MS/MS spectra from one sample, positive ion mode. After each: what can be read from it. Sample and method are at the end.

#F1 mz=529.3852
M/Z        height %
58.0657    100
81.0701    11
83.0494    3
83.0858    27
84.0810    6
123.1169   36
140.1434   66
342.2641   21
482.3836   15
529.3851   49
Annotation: Likely formula C28H52N2O7 ([M+H]+, ion C28H53N2O7+). Estimated probability 0.86. It comes off at 4.3 min.

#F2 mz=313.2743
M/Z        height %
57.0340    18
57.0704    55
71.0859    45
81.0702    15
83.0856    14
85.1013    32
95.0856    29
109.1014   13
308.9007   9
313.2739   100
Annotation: Likely the lipid MG 16:0 (C19H38O4, [M+H-H2O]+). Estimated probability 0.83. It comes off at 6.3 min.

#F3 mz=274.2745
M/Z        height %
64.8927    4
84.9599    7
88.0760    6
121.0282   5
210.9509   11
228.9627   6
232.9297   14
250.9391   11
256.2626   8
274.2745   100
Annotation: Ion formula C16H36NO2+; adduct and structure open. It comes off at 3.9 min.

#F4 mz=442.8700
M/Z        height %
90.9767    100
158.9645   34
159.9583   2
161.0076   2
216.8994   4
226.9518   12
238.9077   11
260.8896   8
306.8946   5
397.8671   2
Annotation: Likely inorganic or metal-containing ion. Estimated probability 0.80. It comes off at 10.2 min.

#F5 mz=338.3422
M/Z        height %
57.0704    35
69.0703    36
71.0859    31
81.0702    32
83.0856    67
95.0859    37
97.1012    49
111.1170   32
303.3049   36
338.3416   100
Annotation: Neutral losses: H2O + NH3 to 303.3049. Likely formula C22H43NO ([M+H]+, ion C22H44NO+). Estimated probability 0.93. It comes off at 7.6 min.

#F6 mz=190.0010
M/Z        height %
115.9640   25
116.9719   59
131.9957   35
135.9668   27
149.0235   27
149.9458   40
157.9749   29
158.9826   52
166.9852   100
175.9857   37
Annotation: Likely inorganic or metal-containing ion. A better scan would help confirm this. Estimated probability 0.78. It comes off at 6.9 min.

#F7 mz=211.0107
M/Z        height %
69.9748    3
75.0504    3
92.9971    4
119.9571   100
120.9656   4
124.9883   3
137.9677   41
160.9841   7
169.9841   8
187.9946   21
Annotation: Likely inorganic or metal-containing ion. Estimated probability 0.80. It comes off at 6.8 min.

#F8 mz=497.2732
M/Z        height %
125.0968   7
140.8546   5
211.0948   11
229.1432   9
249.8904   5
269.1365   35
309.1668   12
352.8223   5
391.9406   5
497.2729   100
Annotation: Low-mass fragments fit 125.0968 C8H13O+. Candidate ion formulas, none certain: C24H42NaO9+ 0.33. It comes off at 4.7 min.

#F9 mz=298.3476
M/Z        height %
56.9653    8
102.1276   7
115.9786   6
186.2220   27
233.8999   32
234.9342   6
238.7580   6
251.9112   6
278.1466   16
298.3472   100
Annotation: Tentative composition C20H44N+. It comes off at 5.3 min.

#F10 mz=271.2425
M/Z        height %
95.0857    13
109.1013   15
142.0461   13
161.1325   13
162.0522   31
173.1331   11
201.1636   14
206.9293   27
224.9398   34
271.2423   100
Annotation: Ion formula C20H31+; adduct and structure open. Estimated probability 0.96. It comes off at 4.5 min.

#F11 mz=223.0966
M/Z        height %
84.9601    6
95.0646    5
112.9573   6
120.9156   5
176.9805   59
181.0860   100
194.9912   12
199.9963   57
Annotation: Neutral losses: C2H2O to 181.0860. Tentative composition C12H15O4+. Possibly formed in the source. Some main peaks are unassigned, so the spectrum may be mixed. It comes off at 3.9 min.

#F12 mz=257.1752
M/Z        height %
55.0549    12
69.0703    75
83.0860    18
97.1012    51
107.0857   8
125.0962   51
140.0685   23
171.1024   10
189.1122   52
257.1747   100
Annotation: Neutral losses: C5H8 to 189.1122. Likely formula C14H24O4 ([M+H]+, ion C14H25O4+). Estimated probability 0.84. It comes off at 4.9 min.
Possible structures for C14H24O4 [M+H]+ (probability): 1,7-dioxacyclohexadecane-8,16-dione, O=C1CCCCCCCC(=O)OCCCCCO1: 0.30 | 3,3-dimethyl-1,5-dioxacyclotetradecane-6,14-dione, CC1(C)COC(=O)CCCCCCCC(=O)OC1: 0.24 | something else: 0.46

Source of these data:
Species: Homo sapiens
MS platform: Q Exactive
Time: 14 days before diet
Clinical group: rheumatoid arthritis
Material: blood serum
Treatment: Rox diet
Dataset: Pilot Data - Human Rheumatoid arthritis
Tags: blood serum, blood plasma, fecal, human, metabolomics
